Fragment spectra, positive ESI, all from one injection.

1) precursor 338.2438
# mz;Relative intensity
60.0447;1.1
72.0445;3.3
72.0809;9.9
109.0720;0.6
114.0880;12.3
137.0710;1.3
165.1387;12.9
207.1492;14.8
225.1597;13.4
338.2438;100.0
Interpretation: C18H32N3O3+; most likely C18H31N3O3 as [M+H]+. No structure assigned. Confidence 0.71. RT = 9.1 min.
Chance of each structure for C18H31N3O3 [M+H]+: Cc1nn(CC(C)C)c(C)c1CCC(=O)NC(CC(C)C)C(=O)O, p=0.07; Cc1nn(CC(C)C)c(C)c1CCC(=O)N(CCC(=O)O)C(C)C, p=0.04; other, p=0.89
Peak assignments: 338.2438 precursor; 225.1597 C12H21N2O2+; 207.1492 C12H19N2O+; 165.1387 C10H17N2+; 137.0710 C7H9N2O+; 72.0809 C4H10N+; 72.0445 C3H6NO+; 60.0447 C2H6NO+

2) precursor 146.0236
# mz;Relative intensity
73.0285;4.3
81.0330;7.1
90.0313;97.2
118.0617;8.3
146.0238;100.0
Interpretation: Tentative composition C8H4NO2+. This spectrum alone may not be enough to confirm it. RT = 9.1 min

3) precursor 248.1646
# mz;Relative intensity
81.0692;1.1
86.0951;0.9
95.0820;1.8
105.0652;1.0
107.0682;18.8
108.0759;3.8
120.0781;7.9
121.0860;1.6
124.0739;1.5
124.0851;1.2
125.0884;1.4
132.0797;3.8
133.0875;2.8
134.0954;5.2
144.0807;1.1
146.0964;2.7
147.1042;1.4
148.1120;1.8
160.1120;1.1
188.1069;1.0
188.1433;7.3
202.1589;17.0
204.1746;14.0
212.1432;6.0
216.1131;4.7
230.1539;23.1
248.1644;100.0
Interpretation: C15H22NO2+; most likely C15H21NO2 as [M+H]+. No structure assigned. Confidence 0.84. RT = 9.2 min.
Chance of each structure for C15H21NO2 [M+H]+: 2-[3-methyl-1-(4-methylphenyl)piperidin-3-yl]acetic acid, Cc1ccc(N2CCCC(C)(CC(=O)O)C2)cc1, p=0.10; 2-[3-methyl-1-(3-methylphenyl)piperidin-3-yl]acetic acid, Cc1cccc(N2CCCC(C)(CC(=O)O)C2)c1, p=0.07; 2-[3-methyl-1-(2-methylphenyl)piperidin-3-yl]acetic acid, Cc1ccccc1N1CCCC(C)(CC(=O)O)C1, p=0.05; other, p=0.78
Peak assignments: 248.1644 precursor; 230.1539 C15H20NO+ (H2O lost); 216.1131 C14H16O2+•; 212.1432 C15H18N+ (2 H2O lost); 204.1746 C14H22N+ (CO2 lost); 202.1589 C14H20N+ (CH2O2 lost); 188.1433 C13H18N+ (C2H4O2 lost); 188.1069 C12H14NO+ (C3H8O lost); 160.1120 C11H14N+ (C4H8O2 lost); 148.1120 C10H14N+; 146.0964 C10H12N+; 144.0807 C10H10N+; 134.0954 C9H12N+; 132.0797 C9H10N+; 81.0692 C6H9+

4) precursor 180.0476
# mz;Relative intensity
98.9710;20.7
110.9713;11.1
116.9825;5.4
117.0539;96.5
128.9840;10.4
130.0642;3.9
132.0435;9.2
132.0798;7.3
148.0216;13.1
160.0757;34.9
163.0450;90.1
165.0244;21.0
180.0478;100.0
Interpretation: Tentative composition C9H10NOS+. This spectrum alone may not be enough to confirm it. RT = 9.0 min

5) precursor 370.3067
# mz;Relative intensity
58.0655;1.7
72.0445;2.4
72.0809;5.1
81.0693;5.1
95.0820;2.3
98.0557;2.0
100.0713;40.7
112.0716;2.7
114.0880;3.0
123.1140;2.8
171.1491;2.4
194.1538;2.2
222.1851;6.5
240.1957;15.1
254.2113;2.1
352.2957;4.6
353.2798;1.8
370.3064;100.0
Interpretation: Tentative composition C20H40N3O3+. RT = 9.2 min

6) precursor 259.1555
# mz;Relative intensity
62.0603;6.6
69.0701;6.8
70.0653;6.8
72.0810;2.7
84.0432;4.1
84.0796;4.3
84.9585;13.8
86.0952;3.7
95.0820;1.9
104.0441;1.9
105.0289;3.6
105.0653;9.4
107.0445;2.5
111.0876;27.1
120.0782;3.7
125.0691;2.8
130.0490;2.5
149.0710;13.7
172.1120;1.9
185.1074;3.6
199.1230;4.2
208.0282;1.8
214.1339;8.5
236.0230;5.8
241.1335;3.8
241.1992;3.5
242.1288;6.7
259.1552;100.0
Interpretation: Neutral losses: NH3 to 242.1288, CH3NO to 214.1339. Low-mass fragments fit 72.0810 C4H10N+, 70.0653 C4H8N+, 69.0701 C5H9+. Possible markers: 70.0653 (proline immonium). RT = 9.2 min

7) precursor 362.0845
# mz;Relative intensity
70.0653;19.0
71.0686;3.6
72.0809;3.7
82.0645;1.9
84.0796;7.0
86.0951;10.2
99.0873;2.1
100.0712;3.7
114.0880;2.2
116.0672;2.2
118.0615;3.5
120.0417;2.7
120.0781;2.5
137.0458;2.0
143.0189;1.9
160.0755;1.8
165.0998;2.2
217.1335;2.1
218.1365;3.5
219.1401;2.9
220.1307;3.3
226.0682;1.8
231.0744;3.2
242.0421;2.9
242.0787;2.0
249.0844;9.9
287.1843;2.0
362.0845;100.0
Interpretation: Low-mass fragments fit 137.0458 C5H5N4O+, 82.0645 C5H8N+, 72.0809 C4H10N+, 70.0653 C4H8N+. Possible markers: 70.0653 (proline immonium). RT = 9.0 min

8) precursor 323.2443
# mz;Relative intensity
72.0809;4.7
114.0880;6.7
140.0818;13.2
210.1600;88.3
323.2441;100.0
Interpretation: Low-mass fragments fit 72.0809 C4H10N+. Ranked ion formulas (unconfirmed): C17H31N4O2+ (score 0.29, explains 64%). RT = 9.1 min

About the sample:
Source: Caenorhabditis elegans
MS platform: Q Exactive HF
Study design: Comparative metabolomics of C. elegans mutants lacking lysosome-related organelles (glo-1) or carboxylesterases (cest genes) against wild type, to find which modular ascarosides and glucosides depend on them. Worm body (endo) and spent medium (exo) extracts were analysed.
Material: spent medium (exo-metabolome)
Genotype: cest-33 mutant
Method: positive ion mode
Title: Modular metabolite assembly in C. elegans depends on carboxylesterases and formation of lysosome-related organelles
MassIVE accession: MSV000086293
